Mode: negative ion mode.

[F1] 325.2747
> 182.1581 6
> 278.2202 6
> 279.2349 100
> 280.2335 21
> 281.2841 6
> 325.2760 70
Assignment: Ion formula C20H37O3-; adduct and structure open. This scan alone may not settle the call. Retention time: 511 s.

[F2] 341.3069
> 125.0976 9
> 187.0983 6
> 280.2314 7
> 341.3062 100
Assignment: Ion formula C21H41O3-; adduct and structure open. Retention time: 514 s.

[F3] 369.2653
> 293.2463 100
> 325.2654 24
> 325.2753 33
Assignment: Ion formula C21H37O5-; adduct and structure open. This scan alone may not settle the call. Retention time: 514 s.

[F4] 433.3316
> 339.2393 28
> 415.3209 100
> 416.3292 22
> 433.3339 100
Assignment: Ion formula probably C27H45O4-. Likely class: Steroids and steroid derivatives. Retention time: 515 s.
Peak assignments: 415.3209: C27H43O3- (loss of H2O); 416.3292: C27H44O3-•; 433.3339: C27H45O4- precursor

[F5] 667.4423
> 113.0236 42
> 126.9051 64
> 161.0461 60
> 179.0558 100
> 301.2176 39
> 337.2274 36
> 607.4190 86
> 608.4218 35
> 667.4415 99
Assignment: Ion formula probably C37H63O10-. Retention time: 518 s.
Peak assignments: 113.0236: C5H5O3-; 161.0461: C6H9O5-; 179.0558: C6H11O6-; 301.2176: C20H29O2-; 667.4415: C37H63O10- precursor

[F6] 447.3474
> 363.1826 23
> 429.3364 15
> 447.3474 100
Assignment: Ion C28H47O4-, likely [M-H]- of C28H48O4; structure open. Retention time: 518 s.

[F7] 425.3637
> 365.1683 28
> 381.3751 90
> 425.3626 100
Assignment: Ion formula probably C26H49O4-. This scan alone may not settle the call. Retention time: 523 s.
Peak assignments: 381.3751: C25H49O2- (loss of CO2); 425.3626: C26H49O4- precursor

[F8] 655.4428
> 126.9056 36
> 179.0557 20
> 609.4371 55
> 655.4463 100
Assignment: Ion formula probably C36H63O10-. Retention time: 525 s.
Peak assignments: 179.0557: C6H11O6-; 609.4371: C35H61O8- (loss of CH2O2); 655.4463: C36H63O10- precursor

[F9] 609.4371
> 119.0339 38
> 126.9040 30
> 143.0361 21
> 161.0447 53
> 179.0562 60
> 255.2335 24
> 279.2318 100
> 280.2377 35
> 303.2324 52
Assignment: Ion formula probably C35H61O8-. This ion alone may not settle the call. Retention time: 525 s.

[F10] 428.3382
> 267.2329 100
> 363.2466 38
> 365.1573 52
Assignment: Ion C24H46NO5-, likely [M-H]- of C24H47NO5; structure open. Retention time: 529 s.
Peak assignments: 267.2329: C17H31O2-

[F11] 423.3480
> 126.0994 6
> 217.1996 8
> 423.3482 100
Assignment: Ion formula probably C26H47O4-. This scan alone may not settle the call. Retention time: 532 s.

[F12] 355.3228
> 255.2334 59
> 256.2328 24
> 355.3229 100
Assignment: Ion formula C22H43O3-; adduct and structure open. Likely class: Fatty Acyls. Retention time: 533 s.
Peak assignments: 255.2334: C16H31O2-; 355.3229: C22H43O3- precursor

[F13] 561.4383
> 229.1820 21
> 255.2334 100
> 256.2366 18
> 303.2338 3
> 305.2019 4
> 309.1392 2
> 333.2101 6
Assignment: Tentative formulas, best first: C32H57N4O4- (57% of fragment height). Retention time: 536 s.

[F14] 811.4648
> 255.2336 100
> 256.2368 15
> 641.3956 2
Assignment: Ion formula probably C46H67O12-. Retention time: 537 s.
Peak assignments: 255.2336: C16H31O2-

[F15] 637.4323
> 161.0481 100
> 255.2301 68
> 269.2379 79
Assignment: Ion formula probably C36H61O9-. This scan alone may not settle the call. Much of the strong signal is not assigned to this ion. Retention time: 542 s.

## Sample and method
Organism or sample type: Asparagopsis taxiformis
Acquired on: Bruker timsTOF
Preparation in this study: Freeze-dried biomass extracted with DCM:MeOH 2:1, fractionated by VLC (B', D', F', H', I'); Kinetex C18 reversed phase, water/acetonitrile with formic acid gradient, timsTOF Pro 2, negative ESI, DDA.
Material: gametophyte thalli
Sampling year: 2022
Time: Spring
This injection: site: Shikmona; sample source: sample
Dataset: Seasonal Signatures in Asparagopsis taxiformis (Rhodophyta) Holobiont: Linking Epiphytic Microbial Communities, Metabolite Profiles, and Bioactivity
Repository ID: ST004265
